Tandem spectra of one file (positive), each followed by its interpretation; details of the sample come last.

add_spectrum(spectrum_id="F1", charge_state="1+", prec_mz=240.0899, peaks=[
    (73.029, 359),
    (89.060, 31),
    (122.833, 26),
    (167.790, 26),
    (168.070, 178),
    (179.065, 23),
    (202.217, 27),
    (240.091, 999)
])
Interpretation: Low-mass fragments fit 89.060 C4H9O2+, 73.029 C3H5O2+. No formula scored well. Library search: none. tR 4 s.

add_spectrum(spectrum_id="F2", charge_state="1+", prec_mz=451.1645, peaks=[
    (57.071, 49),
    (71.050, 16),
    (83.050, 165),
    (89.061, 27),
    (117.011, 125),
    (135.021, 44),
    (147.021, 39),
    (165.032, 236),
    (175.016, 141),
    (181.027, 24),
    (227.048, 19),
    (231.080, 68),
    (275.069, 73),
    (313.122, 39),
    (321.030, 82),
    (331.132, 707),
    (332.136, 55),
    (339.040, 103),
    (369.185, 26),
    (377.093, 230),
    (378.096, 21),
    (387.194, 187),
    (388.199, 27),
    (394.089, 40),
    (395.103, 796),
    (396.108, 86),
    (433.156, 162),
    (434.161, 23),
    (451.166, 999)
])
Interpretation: Low-mass fragments fit 83.050 C5H7O+. No formula scored well. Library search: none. tR 77 s.

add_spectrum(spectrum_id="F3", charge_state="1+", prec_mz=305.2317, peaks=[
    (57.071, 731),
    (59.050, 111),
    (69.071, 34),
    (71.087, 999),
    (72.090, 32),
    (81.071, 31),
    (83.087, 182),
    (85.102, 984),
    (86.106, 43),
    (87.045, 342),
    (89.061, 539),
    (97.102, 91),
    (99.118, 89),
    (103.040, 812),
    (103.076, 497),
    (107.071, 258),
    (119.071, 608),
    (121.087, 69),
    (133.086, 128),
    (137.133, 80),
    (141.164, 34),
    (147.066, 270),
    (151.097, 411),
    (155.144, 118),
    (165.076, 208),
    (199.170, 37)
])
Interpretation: Low-mass fragments fit 155.144 C10H19O+, 137.133 C10H17+, 133.086 C6H13O3+, 121.087 C5H13O3+, 119.071 C5H11O3+, 107.071 C4H11O3+, 103.076 C5H11O2+, 103.040 C4H7O3+, 99.118 C7H15+, 97.102 C7H13+, 89.061 C4H9O2+, 87.045 C4H7O2+, 85.102 C6H13+, 83.087 C6H11+, 71.087 C5H11+. No formula scored well. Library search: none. tR 81 s.

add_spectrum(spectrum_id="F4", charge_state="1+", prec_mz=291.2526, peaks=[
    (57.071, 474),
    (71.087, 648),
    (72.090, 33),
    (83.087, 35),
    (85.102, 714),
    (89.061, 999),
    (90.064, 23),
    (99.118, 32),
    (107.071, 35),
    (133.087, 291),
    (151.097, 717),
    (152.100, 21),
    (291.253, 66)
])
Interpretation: Low-mass fragments fit 133.087 C6H13O3+, 89.061 C4H9O2+, 85.102 C6H13+, 71.087 C5H11+. No formula scored well. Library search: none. tR 99 s.

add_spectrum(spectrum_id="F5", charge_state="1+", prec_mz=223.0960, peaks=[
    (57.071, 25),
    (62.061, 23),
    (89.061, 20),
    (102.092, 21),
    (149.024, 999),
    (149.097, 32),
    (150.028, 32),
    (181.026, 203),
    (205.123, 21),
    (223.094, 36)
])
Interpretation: No formula scored well. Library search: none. tR 121 s.

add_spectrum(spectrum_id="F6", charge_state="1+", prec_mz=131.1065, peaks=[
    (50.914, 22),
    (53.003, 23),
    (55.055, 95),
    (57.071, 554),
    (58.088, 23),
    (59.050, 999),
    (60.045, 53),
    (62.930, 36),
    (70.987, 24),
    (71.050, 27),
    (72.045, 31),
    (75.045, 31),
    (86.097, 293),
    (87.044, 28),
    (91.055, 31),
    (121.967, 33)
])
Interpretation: Low-mass fragments fit 86.097 C5H12N+, 60.045 C2H6NO+, 55.055 C4H7+. No formula scored well. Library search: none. tR 139 s.

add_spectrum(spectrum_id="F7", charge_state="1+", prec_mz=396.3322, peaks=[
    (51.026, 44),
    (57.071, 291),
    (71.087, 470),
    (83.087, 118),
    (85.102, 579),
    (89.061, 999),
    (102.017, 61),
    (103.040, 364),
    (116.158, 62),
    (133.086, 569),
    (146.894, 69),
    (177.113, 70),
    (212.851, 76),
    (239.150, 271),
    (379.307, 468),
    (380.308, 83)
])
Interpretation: Low-mass fragments fit 133.086 C6H13O3+, 103.040 C4H7O3+, 89.061 C4H9O2+, 85.102 C6H13+, 83.087 C6H11+, 71.087 C5H11+, 57.071 C4H9+. No formula scored well. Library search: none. tR 140 s.

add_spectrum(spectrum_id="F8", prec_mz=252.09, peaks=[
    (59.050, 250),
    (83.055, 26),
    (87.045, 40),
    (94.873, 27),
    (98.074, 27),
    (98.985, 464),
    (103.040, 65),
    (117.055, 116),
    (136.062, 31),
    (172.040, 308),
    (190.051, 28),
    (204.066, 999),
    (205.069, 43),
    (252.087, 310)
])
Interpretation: Low-mass fragments fit 117.055 C5H9O3+, 103.040 C4H7O3+. No formula scored well. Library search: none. tR 164 s.

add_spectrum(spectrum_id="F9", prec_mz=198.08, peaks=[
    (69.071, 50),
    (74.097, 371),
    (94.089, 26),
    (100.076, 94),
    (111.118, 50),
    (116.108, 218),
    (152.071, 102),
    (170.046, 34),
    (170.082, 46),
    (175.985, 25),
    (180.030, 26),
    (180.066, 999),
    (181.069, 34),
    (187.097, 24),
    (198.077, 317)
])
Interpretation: Low-mass fragments fit 116.108 C6H14NO+, 74.097 C4H12N+. No formula scored well. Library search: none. tR 167 s.

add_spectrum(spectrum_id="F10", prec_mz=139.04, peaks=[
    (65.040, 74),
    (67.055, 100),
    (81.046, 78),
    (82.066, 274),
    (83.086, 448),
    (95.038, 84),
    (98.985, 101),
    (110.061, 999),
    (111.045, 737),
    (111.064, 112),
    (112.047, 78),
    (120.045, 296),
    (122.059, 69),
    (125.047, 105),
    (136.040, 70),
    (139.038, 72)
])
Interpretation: Low-mass fragments fit 111.045 C6H7O2+, 67.055 C5H7+, 65.040 C5H5+. No formula scored well. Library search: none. tR 172 s.

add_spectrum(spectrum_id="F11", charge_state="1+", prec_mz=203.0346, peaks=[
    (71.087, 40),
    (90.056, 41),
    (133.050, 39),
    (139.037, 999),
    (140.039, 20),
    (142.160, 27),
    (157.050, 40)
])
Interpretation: No formula scored well. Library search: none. tR 174 s.

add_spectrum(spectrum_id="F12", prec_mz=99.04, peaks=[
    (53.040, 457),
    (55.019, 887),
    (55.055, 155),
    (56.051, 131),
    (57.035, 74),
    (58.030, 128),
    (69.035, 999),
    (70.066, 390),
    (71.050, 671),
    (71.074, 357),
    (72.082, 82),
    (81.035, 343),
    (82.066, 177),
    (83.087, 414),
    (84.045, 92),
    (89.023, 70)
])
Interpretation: No formula scored well. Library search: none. tR 175 s.

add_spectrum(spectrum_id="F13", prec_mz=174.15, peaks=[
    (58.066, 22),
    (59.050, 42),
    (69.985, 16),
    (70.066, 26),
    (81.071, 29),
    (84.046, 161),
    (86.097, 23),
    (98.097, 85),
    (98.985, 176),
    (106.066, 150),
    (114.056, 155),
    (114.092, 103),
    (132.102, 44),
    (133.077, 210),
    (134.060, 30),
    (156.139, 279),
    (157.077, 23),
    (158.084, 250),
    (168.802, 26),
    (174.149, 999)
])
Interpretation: Low-mass fragments fit 156.139 C9H18NO+, 114.092 C6H12NO+, 98.097 C6H12N+, 86.097 C5H12N+, 59.050 C3H7O+. No formula scored well. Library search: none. tR 178 s.

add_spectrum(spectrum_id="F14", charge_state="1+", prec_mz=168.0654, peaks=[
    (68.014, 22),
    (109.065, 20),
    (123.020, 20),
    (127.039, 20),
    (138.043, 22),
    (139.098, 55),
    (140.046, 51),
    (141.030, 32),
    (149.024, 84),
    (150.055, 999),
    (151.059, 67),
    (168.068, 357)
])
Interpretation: Low-mass fragments fit 140.046 C5H6N3O2+. No formula scored well. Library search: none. tR 181 s.

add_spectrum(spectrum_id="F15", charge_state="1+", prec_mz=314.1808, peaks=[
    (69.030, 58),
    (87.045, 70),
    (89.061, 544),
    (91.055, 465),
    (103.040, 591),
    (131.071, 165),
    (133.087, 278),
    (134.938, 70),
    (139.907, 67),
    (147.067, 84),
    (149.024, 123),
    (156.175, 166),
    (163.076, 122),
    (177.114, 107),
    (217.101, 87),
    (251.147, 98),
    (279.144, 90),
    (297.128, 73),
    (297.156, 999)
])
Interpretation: Likely magnesium adduct ion: MgC12H26N4O4+. tR 186 s.

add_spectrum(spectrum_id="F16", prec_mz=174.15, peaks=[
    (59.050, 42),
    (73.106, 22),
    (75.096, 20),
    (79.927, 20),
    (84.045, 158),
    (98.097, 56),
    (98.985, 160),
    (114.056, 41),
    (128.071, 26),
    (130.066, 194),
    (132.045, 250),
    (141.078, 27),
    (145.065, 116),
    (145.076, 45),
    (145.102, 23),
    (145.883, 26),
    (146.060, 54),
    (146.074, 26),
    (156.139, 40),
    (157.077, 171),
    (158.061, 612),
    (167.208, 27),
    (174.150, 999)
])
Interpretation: Low-mass fragments fit 98.097 C6H12N+, 59.050 C3H7O+. No formula scored well. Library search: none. tR 210 s.

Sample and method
Sample origin: Bradyrhizobium
MS platform: Q Exactive
Preparation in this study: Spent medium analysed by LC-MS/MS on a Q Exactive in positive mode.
Strain: URHA0013
Method: Q Exactive, positive mode, LC-MS/MS
Material: spent medium
Treatment: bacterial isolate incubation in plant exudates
Project: Avena isolates exudates uptake
Repository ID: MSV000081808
